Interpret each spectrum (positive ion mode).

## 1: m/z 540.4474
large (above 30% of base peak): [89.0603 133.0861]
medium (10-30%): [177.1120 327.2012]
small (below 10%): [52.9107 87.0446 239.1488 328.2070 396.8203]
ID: [M+NH4]+ of C28H58O8; a weak lead is CCCCCCCCCCCCCCOCCOCCOCCOCCOCCOCCOCCO or something close to it. Likely class: Organooxygen compounds. RT 7.7 min.
Annotated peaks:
  327.2012: C14H31O8+
  239.1488: C10H23O6+
Possible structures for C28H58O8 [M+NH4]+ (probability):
  CCCCCCCCCCCCCCOCCOCCOCCOCCOCCOCCOCCO (60%)
  other (40%)

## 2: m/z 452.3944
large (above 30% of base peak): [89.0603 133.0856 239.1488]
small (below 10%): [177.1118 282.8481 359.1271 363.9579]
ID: Likely CCCCCCCCCCCCCCOCCOCCOCCOCCOCCO or a close isomer (C24H50O6, [M+NH4]+). RT 7.8 min.
Annotated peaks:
  239.1488: C10H23O6+
Possible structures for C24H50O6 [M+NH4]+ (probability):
  CCCCCCCCCCCCCCOCCOCCOCCOCCOCCO (74%)
  other (26%)

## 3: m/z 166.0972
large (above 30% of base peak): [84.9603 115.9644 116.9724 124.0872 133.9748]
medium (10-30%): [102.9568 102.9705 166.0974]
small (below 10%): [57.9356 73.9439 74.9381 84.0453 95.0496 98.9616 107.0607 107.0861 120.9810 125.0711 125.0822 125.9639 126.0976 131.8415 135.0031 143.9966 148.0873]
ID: Best ion formula, uncertain: C8H12N3O+. Some main peaks are unassigned, so the spectrum may be mixed. RT 7.8 min.

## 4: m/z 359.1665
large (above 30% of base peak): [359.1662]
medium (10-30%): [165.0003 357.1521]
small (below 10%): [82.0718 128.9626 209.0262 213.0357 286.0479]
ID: Likely iron adduct ion: FeC17H34NOCl+. A better scan would help confirm this. RT 7.8 min.

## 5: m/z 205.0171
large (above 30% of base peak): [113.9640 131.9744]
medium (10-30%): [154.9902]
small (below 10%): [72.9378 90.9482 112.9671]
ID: Likely inorganic or metal-containing ion. RT 7.8 min.

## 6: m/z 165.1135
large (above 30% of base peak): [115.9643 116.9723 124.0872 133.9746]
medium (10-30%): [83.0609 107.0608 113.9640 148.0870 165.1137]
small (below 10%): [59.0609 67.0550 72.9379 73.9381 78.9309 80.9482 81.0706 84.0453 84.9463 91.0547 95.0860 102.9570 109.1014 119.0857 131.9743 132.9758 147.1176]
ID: Best ion formula, uncertain: C8H13N4+. Some main peaks are unassigned, so the spectrum may be mixed. RT 7.9 min.

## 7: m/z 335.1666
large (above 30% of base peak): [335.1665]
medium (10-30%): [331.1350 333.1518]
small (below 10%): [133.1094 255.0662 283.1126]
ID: Likely iron adduct ion: FeC18H31O2+. A better scan would help confirm this. RT 7.9 min.

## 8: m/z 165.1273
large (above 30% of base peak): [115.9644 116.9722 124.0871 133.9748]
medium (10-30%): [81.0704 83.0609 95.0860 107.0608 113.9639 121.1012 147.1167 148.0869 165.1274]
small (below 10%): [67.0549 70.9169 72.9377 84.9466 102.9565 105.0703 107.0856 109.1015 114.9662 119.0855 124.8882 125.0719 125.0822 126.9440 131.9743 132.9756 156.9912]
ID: Best ion formula, uncertain: C11H17O+. Some main peaks are unassigned, so the spectrum may be mixed. RT 7.9 min.

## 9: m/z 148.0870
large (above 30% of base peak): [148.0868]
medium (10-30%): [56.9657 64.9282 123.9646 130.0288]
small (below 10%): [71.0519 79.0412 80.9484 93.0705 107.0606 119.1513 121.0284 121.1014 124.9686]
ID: Best ion formula, uncertain: C8H10N3+. RT 7.9 min.

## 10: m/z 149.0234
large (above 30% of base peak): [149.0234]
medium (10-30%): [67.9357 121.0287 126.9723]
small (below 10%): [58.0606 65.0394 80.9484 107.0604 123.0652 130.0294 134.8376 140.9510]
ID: Best ion formula, uncertain: C8H5O3+. RT 7.9 min.

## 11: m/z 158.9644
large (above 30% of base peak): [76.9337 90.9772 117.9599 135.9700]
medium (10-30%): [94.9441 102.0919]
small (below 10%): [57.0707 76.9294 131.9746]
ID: Likely inorganic or metal-containing ion. RT 7.9 min.

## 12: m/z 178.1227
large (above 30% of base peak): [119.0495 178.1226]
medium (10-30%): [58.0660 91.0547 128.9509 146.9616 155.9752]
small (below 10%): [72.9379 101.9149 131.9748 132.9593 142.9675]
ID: Composition C11H16NO+; not identified further. RT 8.1 min.

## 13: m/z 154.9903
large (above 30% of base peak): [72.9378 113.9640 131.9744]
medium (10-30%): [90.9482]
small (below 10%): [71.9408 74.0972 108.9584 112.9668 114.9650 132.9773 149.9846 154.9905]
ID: Likely inorganic or metal-containing ion. RT 8.1 min.

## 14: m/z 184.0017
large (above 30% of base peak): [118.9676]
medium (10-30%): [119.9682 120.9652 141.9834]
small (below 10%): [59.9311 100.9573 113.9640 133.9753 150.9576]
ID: Likely inorganic or metal-containing ion. RT 8.1 min.

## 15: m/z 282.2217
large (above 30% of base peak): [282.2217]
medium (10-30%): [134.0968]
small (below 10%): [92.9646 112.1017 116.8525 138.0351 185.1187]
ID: Ion C20H28N+, likely [M+H]+ of C20H27N; structure open. RT 8.1 min.

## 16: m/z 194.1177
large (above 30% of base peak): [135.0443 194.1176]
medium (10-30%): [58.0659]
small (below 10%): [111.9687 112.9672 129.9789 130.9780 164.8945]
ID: [M]+ of C11H16NO2; best candidate, uncertain: (4-carboxyphenyl)methyl-trimethylazanium, C[N+](C)(C)Cc1ccc(C(=O)O)cc1. RT 8.2 min.
Annotated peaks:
  194.1176: C11H16NO2+ precursor
  135.0443: C8H7O2+ loss of C3H9N
  58.0659: C3H8N+
Possible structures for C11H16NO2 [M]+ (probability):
  (4-carboxyphenyl)methyl-trimethylazanium, C[N+](C)(C)Cc1ccc(C(=O)O)cc1 (57%)
  (3-carboxyphenyl)methyl-trimethylazanium, C[N+](C)(C)Cc1cccc(C(=O)O)c1 (6%)
  other (37%)

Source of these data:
Sample origin: Rattus norvegicus
Instrument: Q Exactive
Preparation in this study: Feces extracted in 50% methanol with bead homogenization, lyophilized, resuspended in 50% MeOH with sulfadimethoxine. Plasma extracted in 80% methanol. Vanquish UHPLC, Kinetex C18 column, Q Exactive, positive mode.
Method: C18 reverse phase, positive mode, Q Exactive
Extract: methanol-water methanol-water (4:1)
Sleep: sleep deprivation
Latitude and longitude as deposited: 42.06 N, 87.67 W
Material: blood plasma
Treatment: prebiotic diet (GOS and polydextrose)
Time: time point 4
Strain: Sprague Dawley
Study: ONR Primary - Stool and Plasma
Accession: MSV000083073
